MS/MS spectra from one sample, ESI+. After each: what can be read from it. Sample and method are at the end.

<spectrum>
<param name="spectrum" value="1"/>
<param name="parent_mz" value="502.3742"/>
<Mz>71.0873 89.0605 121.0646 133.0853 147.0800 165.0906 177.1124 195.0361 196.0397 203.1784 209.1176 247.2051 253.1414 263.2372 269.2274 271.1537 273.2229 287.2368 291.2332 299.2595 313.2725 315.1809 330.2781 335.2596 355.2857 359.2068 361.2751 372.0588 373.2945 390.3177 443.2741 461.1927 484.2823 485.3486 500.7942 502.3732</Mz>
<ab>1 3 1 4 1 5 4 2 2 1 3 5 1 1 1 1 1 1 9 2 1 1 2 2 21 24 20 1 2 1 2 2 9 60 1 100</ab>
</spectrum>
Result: Losses from the precursor: NH3 to 485.3486. Fragment formulas: 485.3486 C27H49O7+, 359.2068 C18H31O7+, 355.2857 C21H39O4+, 247.2051 C17H27O+, 209.1176 C12H17O3+, 165.0906 C10H13O2+. Ion C27H52NO7+, likely [M+NH4]+ of C27H48O7; structure open. Class: Benzene and substituted derivatives. Eluted at 89 s.
Structure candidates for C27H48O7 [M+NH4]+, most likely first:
  CCCCCCC(C)(C)c1ccc(OCCOCCOCCOCCOCCOCCO)cc1 0.13
  CCCCCCCCCc1ccc(OCCOCCOCCOCCOCCOCCO)cc1 0.12
  none of these 0.75

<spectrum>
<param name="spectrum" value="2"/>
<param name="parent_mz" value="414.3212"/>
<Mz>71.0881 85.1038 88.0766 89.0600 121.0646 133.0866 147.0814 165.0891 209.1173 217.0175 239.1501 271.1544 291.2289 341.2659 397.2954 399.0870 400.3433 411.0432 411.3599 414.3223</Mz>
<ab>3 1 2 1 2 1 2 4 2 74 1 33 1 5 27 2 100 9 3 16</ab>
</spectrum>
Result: Losses from the precursor: NH3 to 397.2954. The ion is C23H44NO5+. A better scan would help confirm this. Eluted at 92 s.

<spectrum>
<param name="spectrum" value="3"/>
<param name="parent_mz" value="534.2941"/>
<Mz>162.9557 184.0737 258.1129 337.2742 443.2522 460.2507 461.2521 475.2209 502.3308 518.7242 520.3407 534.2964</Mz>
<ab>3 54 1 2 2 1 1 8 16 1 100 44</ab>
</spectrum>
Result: Ion formula probably C24H50KNO7P+. Some main peaks are unassigned, so the spectrum may be mixed. Eluted at 92 s.

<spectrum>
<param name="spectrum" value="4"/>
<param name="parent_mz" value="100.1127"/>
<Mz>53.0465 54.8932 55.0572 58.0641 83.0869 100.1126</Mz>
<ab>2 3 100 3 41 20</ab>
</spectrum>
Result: Losses from the precursor: NH3 to 83.0869. By mass alone: 83.0869 C6H11+. No formula scored well. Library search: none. Eluted at 71 s.

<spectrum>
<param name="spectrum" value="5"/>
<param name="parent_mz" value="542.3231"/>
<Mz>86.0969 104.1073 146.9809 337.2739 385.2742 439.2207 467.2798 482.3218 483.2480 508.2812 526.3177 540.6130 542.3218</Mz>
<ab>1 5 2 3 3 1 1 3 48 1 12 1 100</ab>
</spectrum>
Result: Losses from the precursor: C3H9N to 483.2480. Fragment formulas: 483.2480 C23H41NaO7P+, 104.1073 C5H14NO+. Ion C26H50NNaO7P+, likely [M+Na]+ of C26H50NO7P; structure open. Class: Glycerophospholipids. Eluted at 84 s.

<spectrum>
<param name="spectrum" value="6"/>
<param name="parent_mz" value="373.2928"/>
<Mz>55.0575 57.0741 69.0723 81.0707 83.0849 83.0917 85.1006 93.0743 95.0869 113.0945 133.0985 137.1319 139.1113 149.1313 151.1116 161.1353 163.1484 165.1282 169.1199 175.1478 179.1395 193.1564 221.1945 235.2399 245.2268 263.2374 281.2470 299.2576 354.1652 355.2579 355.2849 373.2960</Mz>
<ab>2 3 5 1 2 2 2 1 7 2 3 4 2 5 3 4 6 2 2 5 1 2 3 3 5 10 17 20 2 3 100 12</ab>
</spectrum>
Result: Peaks explained: 355.2849 C21H39O4+, 299.2576 C18H35O3+. A weak lead: MG 18:1;O, C21H40O5, [M+H]+. Eluted at 79 s.

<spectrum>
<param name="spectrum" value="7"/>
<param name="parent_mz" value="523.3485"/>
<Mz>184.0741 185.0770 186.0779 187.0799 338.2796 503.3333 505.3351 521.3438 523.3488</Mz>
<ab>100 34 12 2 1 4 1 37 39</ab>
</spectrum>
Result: A weak lead: LPC 17:2, C25H48NO7P, [M+NH4]+. Eluted at 77 s.

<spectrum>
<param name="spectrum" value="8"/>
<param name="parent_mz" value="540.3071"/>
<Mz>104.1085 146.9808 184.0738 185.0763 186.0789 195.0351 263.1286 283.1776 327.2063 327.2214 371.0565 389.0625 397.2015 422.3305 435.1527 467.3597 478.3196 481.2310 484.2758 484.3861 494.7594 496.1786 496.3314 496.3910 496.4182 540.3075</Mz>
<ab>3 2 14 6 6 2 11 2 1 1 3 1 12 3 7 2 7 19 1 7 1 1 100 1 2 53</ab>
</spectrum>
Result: Ion formula probably C26H48NNaO7P+. Another ion of the same compound would help confirm this. Eluted at 71 s.

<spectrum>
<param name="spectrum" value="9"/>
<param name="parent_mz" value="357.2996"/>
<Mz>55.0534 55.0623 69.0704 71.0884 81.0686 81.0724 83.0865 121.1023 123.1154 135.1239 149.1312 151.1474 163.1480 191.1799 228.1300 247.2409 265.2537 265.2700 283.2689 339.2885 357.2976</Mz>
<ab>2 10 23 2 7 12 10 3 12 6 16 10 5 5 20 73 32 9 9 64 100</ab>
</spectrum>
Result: Losses from the precursor: H2O to 339.2885. By mass alone: 83.0865 C6H11+, 69.0704 C5H9+. No formula scored well. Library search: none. Eluted at 81 s.

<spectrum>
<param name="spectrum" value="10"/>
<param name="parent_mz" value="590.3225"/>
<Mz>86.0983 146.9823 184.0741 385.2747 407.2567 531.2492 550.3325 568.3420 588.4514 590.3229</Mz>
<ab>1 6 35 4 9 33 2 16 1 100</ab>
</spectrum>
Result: Losses from the precursor: C3H9N to 531.2492. Main product ions: 531.2492 C27H41NaO7P+, 146.9823 C2H5NaO4P+. Ion formula probably C30H50NNaO7P+. Class: Glycerophospholipids. Eluted at 71 s.

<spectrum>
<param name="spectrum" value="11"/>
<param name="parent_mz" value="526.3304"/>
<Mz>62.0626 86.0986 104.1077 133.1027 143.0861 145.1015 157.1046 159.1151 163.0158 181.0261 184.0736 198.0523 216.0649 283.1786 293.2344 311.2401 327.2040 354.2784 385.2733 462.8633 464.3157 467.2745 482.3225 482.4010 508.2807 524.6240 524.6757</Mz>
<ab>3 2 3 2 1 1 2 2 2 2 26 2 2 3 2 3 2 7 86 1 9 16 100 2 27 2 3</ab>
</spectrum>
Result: The ion is C28H49NO6P+. Another ion of the same compound would help confirm this. Eluted at 84 s.

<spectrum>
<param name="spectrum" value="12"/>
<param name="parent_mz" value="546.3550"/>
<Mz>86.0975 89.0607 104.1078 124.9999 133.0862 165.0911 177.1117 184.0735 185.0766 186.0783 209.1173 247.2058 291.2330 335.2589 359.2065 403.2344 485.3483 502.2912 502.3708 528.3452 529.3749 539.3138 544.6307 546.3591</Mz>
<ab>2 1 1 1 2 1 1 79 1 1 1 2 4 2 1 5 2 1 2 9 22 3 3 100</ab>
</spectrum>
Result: Losses from the precursor: H2O to 528.3452. Assigned ions: 528.3452 C28H51NO6P+, 291.2330 C19H31O2+, 184.0735 C5H15NO4P+. Ion C28H53NO7P+, likely [M+H]+ of C28H52NO7P; structure open. Class: Glycerophospholipids. Eluted at 89 s.

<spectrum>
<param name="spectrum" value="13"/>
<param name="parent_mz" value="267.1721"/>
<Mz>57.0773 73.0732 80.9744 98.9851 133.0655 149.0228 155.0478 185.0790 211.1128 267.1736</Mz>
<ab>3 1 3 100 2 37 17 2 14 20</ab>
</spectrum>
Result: Fragment formulas: 155.0478 C4H12O4P+, 98.9851 H4O4P+. [M+H]+ of C12H27O4P, probably Tributyl phosphate, CCCCOP(=O)(OCCCC)OCCCC. Class: Organic phosphoric acids and derivatives. Eluted at 72 s.
Structure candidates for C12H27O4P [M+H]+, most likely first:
  Tributyl phosphate, CCCCOP(=O)(OCCCC)OCCCC 0.74
  Triisobutyl phosphate, CC(C)COP(=O)(OCC(C)C)OCC(C)C 0.04
  none of these 0.22

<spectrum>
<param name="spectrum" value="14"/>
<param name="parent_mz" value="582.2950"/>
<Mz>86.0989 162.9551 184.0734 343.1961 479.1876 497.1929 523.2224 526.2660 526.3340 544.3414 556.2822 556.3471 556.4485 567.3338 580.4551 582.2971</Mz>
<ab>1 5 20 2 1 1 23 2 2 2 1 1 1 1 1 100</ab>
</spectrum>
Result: Losses from the precursor: C3H9N to 523.2224. Probably LPC 20:4, C28H50NO7P, as [M+K]+. Another ion of the same compound would help confirm this. Eluted at 73 s.

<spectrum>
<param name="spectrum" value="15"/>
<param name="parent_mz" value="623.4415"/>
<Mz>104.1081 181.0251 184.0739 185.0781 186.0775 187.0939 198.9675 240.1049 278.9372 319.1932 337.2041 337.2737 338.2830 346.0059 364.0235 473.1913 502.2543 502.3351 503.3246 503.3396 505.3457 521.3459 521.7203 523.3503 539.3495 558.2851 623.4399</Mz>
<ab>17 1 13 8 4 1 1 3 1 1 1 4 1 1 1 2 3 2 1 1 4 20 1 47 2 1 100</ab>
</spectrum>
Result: Assigned ions: 523.3503 C25H52N2O7P+, 184.0739 C5H15NO4P+, 104.1081 C5H14NO+. A weak lead: PC 23:1, C31H60NO8P, [M+NH4]+. Eluted at 77 s.

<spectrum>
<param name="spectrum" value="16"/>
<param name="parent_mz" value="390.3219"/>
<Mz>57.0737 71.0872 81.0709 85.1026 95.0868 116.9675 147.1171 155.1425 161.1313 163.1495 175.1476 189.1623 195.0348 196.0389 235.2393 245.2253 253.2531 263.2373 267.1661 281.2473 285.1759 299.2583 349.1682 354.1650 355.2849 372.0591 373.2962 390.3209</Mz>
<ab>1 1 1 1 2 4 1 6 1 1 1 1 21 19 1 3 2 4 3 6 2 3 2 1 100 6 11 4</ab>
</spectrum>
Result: Losses from the precursor: NH3 to 373.2962, H2O + NH3 to 355.2849. Fragment formulas: 373.2962 C21H41O5+, 355.2849 C21H39O4+, 281.2473 C18H33O2+, 155.1425 C10H19O+. Ion C21H44NO5+, likely [M+NH4]+ of C21H40O5; structure open. Eluted at 89 s.

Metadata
Organism or sample type: Mus musculus
This injection: method: QTOF positive mode; material: plasma; treatment: western diet (maternal); time: 10.4 months of age
Project: Metabolomics Workbench ST000779 - GNPS - Lipidomics pilot project for mice exposure to bisphenol A and high fat diets
Keywords: Metabolomics Workbench, ST000779, MS analysis
